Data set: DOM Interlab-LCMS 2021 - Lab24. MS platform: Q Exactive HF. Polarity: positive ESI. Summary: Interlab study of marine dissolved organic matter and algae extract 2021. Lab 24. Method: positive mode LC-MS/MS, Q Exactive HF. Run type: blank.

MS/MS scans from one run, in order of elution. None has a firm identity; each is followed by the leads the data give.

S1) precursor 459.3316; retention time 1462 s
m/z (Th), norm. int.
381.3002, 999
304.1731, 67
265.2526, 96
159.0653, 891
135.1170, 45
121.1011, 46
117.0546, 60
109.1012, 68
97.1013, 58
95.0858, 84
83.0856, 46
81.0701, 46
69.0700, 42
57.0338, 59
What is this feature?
Tentative composition C25H47O7+.
Peaks:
m/z 381.3002 C23H41O4+ (loss of C2H6O3)
m/z 265.2526 C18H33O+
m/z 159.0653 C7H11O4+
m/z 135.1170 C10H15+
m/z 121.1011 C9H13+
m/z 117.0546 C5H9O3+
m/z 109.1012 C8H13+
m/z 97.1013 C7H13+
m/z 95.0858 C7H11+
m/z 83.0856 C6H11+
m/z 81.0701 C6H9+
m/z 69.0700 C5H9+
m/z 57.0338 C3H5O+

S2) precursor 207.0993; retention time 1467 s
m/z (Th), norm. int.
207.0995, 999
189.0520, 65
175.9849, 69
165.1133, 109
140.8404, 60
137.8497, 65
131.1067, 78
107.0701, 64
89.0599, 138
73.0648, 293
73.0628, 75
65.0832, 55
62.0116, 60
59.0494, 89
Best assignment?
Fragments with one fitting formula: 131.1067 C7H15O2+, 107.0701 C4H11O3+, 89.0599 C4H9O2+, 73.0648 C4H9O+, 59.0494 C3H7O+. Possible markers: 89.0599 (polyethylene glycol unit). No formula scored well. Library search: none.

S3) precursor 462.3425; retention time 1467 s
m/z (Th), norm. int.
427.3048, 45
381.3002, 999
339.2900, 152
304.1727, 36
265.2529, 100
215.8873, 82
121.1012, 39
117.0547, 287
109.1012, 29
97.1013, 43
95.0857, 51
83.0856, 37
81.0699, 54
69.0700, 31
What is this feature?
Ion C24H48NO7+, likely [M+NH4]+ of C24H44O7; structure open.
Peaks:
m/z 427.3048 C24H43O6+ (loss of H2O + NH3)
m/z 381.3002 C23H41O4+ (loss of CH7NO3)
m/z 339.2900 C21H39O3+
m/z 265.2529 C18H33O+
m/z 117.0547 C5H9O3+
m/z 97.1013 C7H13+
m/z 95.0857 C7H11+
m/z 81.0699 C6H9+

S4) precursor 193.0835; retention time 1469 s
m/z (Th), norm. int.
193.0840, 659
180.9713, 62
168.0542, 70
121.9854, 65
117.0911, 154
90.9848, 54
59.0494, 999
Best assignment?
Fragments with one fitting formula: 117.0911 C6H13O2+, 59.0494 C3H7O+. No formula scored well. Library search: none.

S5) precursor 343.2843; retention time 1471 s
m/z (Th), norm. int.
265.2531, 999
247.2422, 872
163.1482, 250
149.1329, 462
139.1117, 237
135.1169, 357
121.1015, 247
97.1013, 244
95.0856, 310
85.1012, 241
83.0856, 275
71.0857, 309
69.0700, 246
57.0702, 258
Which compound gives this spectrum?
[M+H]+ of C20H38O4; a weak lead is 9-acetyloxyoctadecanoic acid, CCCCCCCCCC(CCCCCCCC(=O)O)OC(C)=O or something close to it. Likely class: Fatty Acyls.
Peaks:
m/z 265.2531 C18H33O+ (loss of C2H6O3)
m/z 247.2422 C18H31+ (loss of C2H8O4)
m/z 163.1482 C12H19+
m/z 149.1329 C11H17+
m/z 139.1117 C9H15O+
m/z 135.1169 C10H15+
m/z 121.1015 C9H13+
m/z 97.1013 C7H13+
m/z 95.0856 C7H11+
m/z 85.1012 C6H13+
m/z 83.0856 C6H11+
m/z 71.0857 C5H11+
m/z 69.0700 C5H9+
m/z 57.0702 C4H9+
Chance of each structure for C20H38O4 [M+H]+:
9-acetyloxyoctadecanoic acid, CCCCCCCCCC(CCCCCCCC(=O)O)OC(C)=O: 0.09
12-acetyloxyoctadecanoic acid, CCCCCCC(CCCCCCCCCCC(=O)O)OC(C)=O: 0.07
8-acetyloxyoctadecanoic acid, CCCCCCCCCCC(CCCCCCC(=O)O)OC(C)=O: 0.05
10-acetyloxyoctadecanoic acid, CCCCCCCCC(CCCCCCCCC(=O)O)OC(C)=O: 0.03
something else: 0.76

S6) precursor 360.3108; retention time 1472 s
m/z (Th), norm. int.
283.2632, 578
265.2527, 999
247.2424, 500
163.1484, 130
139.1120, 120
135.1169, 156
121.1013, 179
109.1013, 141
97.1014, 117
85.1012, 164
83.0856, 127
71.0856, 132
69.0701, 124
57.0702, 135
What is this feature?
[M+NH4]+ of C20H38O4; a weak lead is 12-acetyloxyoctadecanoic acid, CCCCCCC(CCCCCCCCCCC(=O)O)OC(C)=O or something close to it. Likely class: Fatty Acyls.
Peaks:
m/z 283.2632 C18H35O2+ (loss of C2H7NO2)
m/z 265.2527 C18H33O+ (loss of C2H9NO3)
m/z 247.2424 C18H31+
m/z 163.1484 C12H19+
m/z 139.1120 C9H15O+
m/z 135.1169 C10H15+
m/z 121.1013 C9H13+
m/z 109.1013 C8H13+
m/z 97.1014 C7H13+
m/z 85.1012 C6H13+
m/z 83.0856 C6H11+
m/z 71.0856 C5H11+
m/z 69.0701 C5H9+
m/z 57.0702 C4H9+

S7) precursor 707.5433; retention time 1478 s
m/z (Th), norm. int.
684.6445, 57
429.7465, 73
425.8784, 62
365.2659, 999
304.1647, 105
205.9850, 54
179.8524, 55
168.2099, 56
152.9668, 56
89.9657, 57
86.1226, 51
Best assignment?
Tentative composition C40H76NaO8+. Another ion of the same compound would help confirm this.
Peaks:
m/z 365.2659 C20H38NaO4+
m/z 152.9668 C2HO8+

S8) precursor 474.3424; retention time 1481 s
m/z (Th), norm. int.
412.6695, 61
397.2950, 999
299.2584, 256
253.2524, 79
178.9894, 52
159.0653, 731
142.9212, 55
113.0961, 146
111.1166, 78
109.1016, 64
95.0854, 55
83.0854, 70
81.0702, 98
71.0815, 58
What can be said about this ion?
Tentative composition C25H48NO7+.
Peaks:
m/z 397.2950 C23H41O5+ (loss of C2H7NO2)
m/z 299.2584 C18H35O3+
m/z 253.2524 C17H33O+
m/z 159.0653 C7H11O4+
m/z 113.0961 C7H13O+
m/z 111.1166 C8H15+
m/z 109.1016 C8H13+
m/z 95.0854 C7H11+
m/z 83.0854 C6H11+
m/z 81.0702 C6H9+

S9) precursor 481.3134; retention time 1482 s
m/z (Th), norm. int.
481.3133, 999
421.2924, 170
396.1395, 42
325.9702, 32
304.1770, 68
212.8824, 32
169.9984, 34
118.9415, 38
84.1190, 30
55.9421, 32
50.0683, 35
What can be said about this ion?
Ion formula C25H46NaO7+; adduct and structure open. Another ion of the same compound would help confirm this.

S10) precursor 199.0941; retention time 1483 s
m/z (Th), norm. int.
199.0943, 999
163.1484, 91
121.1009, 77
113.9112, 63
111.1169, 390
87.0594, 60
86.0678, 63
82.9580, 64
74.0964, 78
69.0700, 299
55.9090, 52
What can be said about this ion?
Fragments with one fitting formula: 69.0700 C5H9+. No formula scored well. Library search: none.

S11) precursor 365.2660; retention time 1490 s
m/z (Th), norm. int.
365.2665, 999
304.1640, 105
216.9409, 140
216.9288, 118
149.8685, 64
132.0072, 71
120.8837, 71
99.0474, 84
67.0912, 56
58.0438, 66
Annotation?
Tentative composition C20H38NaO4+. Another ion of the same compound would help confirm this.

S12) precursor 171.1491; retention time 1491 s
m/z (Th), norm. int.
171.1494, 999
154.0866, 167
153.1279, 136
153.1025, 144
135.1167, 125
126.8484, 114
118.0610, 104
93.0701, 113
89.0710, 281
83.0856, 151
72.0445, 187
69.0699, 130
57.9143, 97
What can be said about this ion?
Ion C9H19N2O+, likely [M+H]+ of C9H18N2O; structure open.

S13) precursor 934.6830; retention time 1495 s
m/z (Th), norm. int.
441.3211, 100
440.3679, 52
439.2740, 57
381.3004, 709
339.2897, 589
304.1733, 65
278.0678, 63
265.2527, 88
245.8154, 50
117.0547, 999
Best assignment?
Tentative composition C50H96NO14+. Another ion of the same compound would help confirm this.
Peaks:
m/z 441.3211 C25H45O6+
m/z 381.3004 C23H41O4+
m/z 339.2897 C21H39O3+
m/z 265.2527 C18H33O+
m/z 117.0547 C5H9O3+

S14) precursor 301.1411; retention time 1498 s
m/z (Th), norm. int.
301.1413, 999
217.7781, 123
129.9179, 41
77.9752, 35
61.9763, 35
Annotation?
Ion formula C16H22NaO4+; adduct and structure open. Another ion of the same compound would help confirm this.

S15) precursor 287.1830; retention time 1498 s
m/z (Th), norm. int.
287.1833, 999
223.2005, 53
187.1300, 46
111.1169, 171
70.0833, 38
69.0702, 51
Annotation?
Fragments with one fitting formula: 111.1169 C8H15+, 69.0702 C5H9+. No formula scored well. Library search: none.

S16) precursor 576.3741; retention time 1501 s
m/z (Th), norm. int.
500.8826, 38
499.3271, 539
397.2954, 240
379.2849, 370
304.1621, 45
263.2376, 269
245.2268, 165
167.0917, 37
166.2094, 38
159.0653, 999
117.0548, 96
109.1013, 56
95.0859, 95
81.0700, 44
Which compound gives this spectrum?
[M+NH4]+ of C29H50O10; a weak lead is 2,3-diacetyloxypropyl 9,10-diacetyloxyoctadecanoate, CCCCCCCCC(OC(C)=O)C(CCCCCCCC(=O)OCC(COC(C)=O)OC(C)=O)OC(C)=O or something close to it.
Peaks:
m/z 499.3271 C27H47O8+ (loss of C2H7NO2)
m/z 397.2954 C23H41O5+
m/z 379.2849 C23H39O4+
m/z 263.2376 C18H31O+
m/z 245.2268 C18H29+
m/z 159.0653 C7H11O4+
m/z 117.0548 C5H9O3+
m/z 109.1013 C8H13+
m/z 95.0859 C7H11+
m/z 81.0700 C6H9+
Chance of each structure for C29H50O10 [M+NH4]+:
2,3-diacetyloxypropyl 9,10-diacetyloxyoctadecanoate, CCCCCCCCC(OC(C)=O)C(CCCCCCCC(=O)OCC(COC(C)=O)OC(C)=O)OC(C)=O: 0.30
1,3-diacetyloxypropan-2-yl 9,10-diacetyloxyoctadecanoate, CCCCCCCCC(OC(C)=O)C(CCCCCCCC(=O)OC(COC(C)=O)COC(C)=O)OC(C)=O: 0.06
something else: 0.64

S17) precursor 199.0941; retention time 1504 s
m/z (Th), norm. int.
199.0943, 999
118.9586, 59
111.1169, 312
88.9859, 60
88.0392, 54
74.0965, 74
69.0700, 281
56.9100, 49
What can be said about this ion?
Fragments with one fitting formula: 69.0700 C5H9+. No formula scored well. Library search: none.

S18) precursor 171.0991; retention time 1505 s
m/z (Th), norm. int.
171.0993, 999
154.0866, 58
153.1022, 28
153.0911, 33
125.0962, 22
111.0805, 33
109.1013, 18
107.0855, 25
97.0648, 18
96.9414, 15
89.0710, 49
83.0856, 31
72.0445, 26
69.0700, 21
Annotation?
Fragments with one fitting formula: 97.0648 C6H9O+. No formula scored well. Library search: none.

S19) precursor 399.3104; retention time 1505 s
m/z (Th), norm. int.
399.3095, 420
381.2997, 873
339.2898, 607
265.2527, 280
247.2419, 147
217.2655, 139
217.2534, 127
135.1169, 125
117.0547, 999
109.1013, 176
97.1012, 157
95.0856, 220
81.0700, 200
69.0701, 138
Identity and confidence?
Tentative composition C23H43O5+.
Peaks:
m/z 399.3095 precursor
m/z 381.2997 C23H41O4+ (loss of H2O)
m/z 339.2898 C21H39O3+ (loss of C2H4O2)
m/z 265.2527 C18H33O+
m/z 247.2419 C18H31+
m/z 135.1169 C10H15+
m/z 117.0547 C5H9O3+
m/z 109.1013 C8H13+
m/z 97.1012 C7H13+
m/z 95.0856 C7H11+
m/z 81.0700 C6H9+
m/z 69.0701 C5H9+

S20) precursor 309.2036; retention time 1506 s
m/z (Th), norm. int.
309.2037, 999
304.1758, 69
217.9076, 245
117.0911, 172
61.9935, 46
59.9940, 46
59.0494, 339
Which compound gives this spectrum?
Tentatively 2,2,4-Trimethyl-1,3-pentadienol diisobutyrate, CC(C)C(=O)OCC(C)(C)C(OC(=O)C(C)C)C(C)C (C16H30O4, [M+Na]+). Another ion of the same compound would help confirm this.
Peaks:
m/z 309.2037 precursor
m/z 117.0911 C6H13O2+
m/z 59.0494 C3H7O+

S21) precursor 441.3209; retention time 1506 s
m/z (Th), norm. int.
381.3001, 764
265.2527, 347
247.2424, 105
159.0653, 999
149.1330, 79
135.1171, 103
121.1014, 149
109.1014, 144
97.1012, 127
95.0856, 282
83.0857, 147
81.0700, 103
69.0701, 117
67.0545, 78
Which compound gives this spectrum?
Ion C25H45O6+, likely [M+H]+ of C25H44O6; structure open. Likely class: Glycerolipids.
Peaks:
m/z 381.3001 C23H41O4+ (loss of C2H4O2)
m/z 265.2527 C18H33O+
m/z 247.2424 C18H31+
m/z 159.0653 C7H11O4+
m/z 149.1330 C11H17+
m/z 135.1171 C10H15+
m/z 121.1014 C9H13+
m/z 109.1014 C8H13+
m/z 97.1012 C7H13+
m/z 95.0856 C7H11+
m/z 83.0857 C6H11+
m/z 81.0700 C6H9+
m/z 69.0701 C5H9+
m/z 67.0545 C5H7+

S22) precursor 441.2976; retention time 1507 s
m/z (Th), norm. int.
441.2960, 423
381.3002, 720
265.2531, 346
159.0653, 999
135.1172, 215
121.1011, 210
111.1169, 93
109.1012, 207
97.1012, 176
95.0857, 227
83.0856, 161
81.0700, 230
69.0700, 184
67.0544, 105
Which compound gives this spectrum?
[M+Na]+ of C26H42O4; a weak lead is Diisononyl phthalate, CC(C)CCCCCCOC(=O)c1ccccc1C(=O)OCCCCCCC(C)C or something close to it. Likely class: Benzene and substituted derivatives. Another ion of the same compound would help confirm this.
Peaks:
m/z 441.2960 precursor
m/z 381.3002 C23H41O4+ (loss of C3HNa)
m/z 265.2531 C18H33O+
m/z 159.0653 C7H11O4+
m/z 135.1172 C10H15+
m/z 121.1011 C9H13+
m/z 111.1169 C8H15+
m/z 109.1012 C8H13+
m/z 97.1012 C7H13+
m/z 95.0857 C7H11+
m/z 83.0856 C6H11+
m/z 81.0700 C6H9+
m/z 69.0700 C5H9+
m/z 67.0544 C5H7+

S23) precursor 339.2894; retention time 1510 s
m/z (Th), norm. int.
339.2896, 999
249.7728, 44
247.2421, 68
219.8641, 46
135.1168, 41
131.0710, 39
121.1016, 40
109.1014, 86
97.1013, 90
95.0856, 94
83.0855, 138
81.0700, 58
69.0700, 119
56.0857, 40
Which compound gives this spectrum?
Ion C21H39O3+, likely [M+H-H2O]+ of C21H40O4; structure open.
Peaks:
m/z 339.2896 precursor
m/z 247.2421 C18H31+ (loss of C3H8O3)
m/z 135.1168 C10H15+
m/z 131.0710 C6H11O3+
m/z 121.1016 C9H13+
m/z 109.1014 C8H13+
m/z 97.1013 C7H13+
m/z 95.0856 C7H11+
m/z 83.0855 C6H11+
m/z 81.0700 C6H9+
m/z 69.0700 C5H9+

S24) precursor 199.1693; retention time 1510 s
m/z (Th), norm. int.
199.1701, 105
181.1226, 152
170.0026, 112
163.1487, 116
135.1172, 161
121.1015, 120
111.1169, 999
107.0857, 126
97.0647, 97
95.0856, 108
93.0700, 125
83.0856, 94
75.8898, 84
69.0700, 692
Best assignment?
Ion C12H23O2+, likely [M+H]+ of C12H22O2; structure open.
Peaks:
m/z 199.1701 precursor
m/z 163.1487 C12H19+ (loss of 2 H2O)
m/z 135.1172 C10H15+ (loss of C2H8O2)
m/z 121.1015 C9H13+ (loss of C3H10O2)
m/z 111.1169 C8H15+ (loss of C4H8O2)
m/z 107.0857 C8H11+ (loss of C4H12O2)
m/z 97.0647 C6H9O+
m/z 95.0856 C7H11+
m/z 93.0700 C7H9+
m/z 83.0856 C6H11+
m/z 69.0700 C5H9+
Chance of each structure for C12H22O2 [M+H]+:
oct-7-enyl butanoate, C=CCCCCCCOC(=O)CCC: 0.15
CCCCC=CCCOC(=O)C(C)C (in silico): 0.03
something else: 0.82

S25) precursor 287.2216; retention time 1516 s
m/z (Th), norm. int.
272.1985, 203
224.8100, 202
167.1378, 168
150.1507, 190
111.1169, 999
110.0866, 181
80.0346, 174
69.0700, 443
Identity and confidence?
Tentatively 2,2,4-Trimethyl-1,3-pentadienol diisobutyrate, CC(C)C(=O)OCC(C)(C)C(OC(=O)C(C)C)C(C)C (C16H30O4, [M+H]+). Likely class: Carboxylic acids and derivatives.
Peaks:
m/z 111.1169 C8H15+
m/z 69.0700 C5H9+
Chance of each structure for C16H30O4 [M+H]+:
2,2,4-Trimethyl-1,3-pentadienol diisobutyrate, CC(C)C(=O)OCC(C)(C)C(OC(=O)C(C)C)C(C)C: 0.66
something else: 0.34

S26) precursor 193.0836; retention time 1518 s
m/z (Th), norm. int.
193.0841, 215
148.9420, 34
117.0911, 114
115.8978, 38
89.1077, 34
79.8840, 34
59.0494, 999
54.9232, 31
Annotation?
Fragments with one fitting formula: 117.0911 C6H13O2+, 59.0494 C3H7O+. No formula scored well. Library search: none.

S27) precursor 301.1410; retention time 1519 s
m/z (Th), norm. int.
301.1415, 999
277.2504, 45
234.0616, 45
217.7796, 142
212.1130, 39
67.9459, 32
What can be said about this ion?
Ion formula C16H22NaO4+; adduct and structure open. Another ion of the same compound would help confirm this.

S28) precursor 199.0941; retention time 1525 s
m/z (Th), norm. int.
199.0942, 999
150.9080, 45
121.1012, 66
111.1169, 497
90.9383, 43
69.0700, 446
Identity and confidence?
Tentative composition C8H16NaO4+.
Peaks:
m/z 199.0942 precursor
m/z 69.0700 C5H9+

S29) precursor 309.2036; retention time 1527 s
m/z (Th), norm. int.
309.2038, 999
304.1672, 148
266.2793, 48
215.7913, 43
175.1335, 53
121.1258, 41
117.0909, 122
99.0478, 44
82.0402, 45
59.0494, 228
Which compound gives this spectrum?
[M+Na]+ of C16H30O4; a weak lead is 2,2,4-Trimethyl-1,3-pentadienol diisobutyrate, CC(C)C(=O)OCC(C)(C)C(OC(=O)C(C)C)C(C)C or something close to it. Another ion of the same compound would help confirm this.
Peaks:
m/z 309.2038 precursor
m/z 175.1335 C9H19O3+
m/z 117.0909 C6H13O2+
m/z 59.0494 C3H7O+
